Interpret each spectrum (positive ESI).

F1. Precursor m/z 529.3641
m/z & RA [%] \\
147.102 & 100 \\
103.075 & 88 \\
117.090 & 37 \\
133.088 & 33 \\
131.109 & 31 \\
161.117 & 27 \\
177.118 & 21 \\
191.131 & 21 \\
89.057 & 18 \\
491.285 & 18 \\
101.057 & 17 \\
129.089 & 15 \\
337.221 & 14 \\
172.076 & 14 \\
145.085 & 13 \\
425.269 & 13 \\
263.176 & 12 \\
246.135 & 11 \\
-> Low-mass fragments fit 131.109 C7H15O2+. Retention time: 320 s.

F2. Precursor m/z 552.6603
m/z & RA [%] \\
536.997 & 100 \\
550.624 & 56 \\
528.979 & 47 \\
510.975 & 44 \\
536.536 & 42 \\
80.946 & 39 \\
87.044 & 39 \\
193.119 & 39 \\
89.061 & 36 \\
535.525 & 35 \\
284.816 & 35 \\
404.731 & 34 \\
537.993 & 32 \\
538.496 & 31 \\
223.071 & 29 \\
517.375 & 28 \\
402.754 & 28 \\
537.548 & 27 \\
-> Low-mass fragments fit 89.061 C4H9O2+, 87.044 C4H7O2+. Possible markers: 89.061 (polyethylene glycol unit). Retention time: 511 s.

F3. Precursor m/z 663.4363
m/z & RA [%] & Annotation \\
663.431 & 100 & C32H64NaO12+ (precursor) \\
177.113 & 10 & C8H17O4+ \\
255.230 & 8 & C16H31O2+ \\
504.458 & 7 &  \\
339.161 & 7 &  \\
350.220 & 7 &  \\
224.045 & 6 &  \\
463.262 & 6 &  \\
218.095 & 6 &  \\
187.096 & 5 &  \\
614.522 & 5 &  \\
428.326 & 5 &  \\
330.184 & 5 &  \\
654.658 & 5 &  \\
134.089 & 5 &  \\
269.249 & 5 & C17H33O2+ \\
506.314 & 5 &  \\
647.204 & 5 &  \\
-> Tentatively CCCCCCCCCCCC(=O)OCCOCCOCCOCCOCCOCCOCCOCCOCCOCCO or a related isomer (C32H64O12, [M+Na]+). Another ion of the same compound would help confirm this. Retention time: 377 s.

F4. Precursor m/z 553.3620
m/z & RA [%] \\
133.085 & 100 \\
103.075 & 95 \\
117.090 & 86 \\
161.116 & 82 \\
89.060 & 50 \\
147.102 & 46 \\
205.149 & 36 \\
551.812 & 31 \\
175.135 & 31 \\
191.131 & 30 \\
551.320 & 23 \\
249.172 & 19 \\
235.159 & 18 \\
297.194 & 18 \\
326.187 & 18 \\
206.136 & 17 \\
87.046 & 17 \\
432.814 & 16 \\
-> Low-mass fragments fit 89.060 C4H9O2+, 87.046 C4H7O2+. Possible markers: 89.060 (polyethylene glycol unit). Retention time: 318 s.

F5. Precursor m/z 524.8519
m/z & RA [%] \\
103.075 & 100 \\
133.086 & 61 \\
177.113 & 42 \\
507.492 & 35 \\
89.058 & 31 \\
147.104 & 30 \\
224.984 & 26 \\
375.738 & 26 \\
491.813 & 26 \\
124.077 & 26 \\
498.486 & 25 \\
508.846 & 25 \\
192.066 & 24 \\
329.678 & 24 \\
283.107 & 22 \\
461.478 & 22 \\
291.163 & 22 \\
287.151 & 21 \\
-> Low-mass fragments fit 124.077 C7H10NO+, 89.058 C4H9O2+. Possible markers: 89.058 (polyethylene glycol unit). Retention time: 259 s.

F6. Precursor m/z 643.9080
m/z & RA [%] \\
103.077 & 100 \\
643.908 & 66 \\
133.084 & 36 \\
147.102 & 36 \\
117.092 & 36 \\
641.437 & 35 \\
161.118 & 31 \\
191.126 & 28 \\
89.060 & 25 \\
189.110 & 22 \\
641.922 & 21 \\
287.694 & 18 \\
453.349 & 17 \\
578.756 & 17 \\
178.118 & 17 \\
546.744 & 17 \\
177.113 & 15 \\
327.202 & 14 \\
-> Low-mass fragments fit 103.077 C5H11O2+, 89.060 C4H9O2+. Possible markers: 89.060 (polyethylene glycol unit). Retention time: 273 s.

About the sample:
Organism or sample type: Homo sapiens
Instrument: maXis
Clinical group: healthy
Material: facial skin swab
Extract: ethanol-water 1:1
Method: C18 reverse phase, ESI positive, maXis
Dataset: Shiseido skin samples
Keywords: skin, beauty products
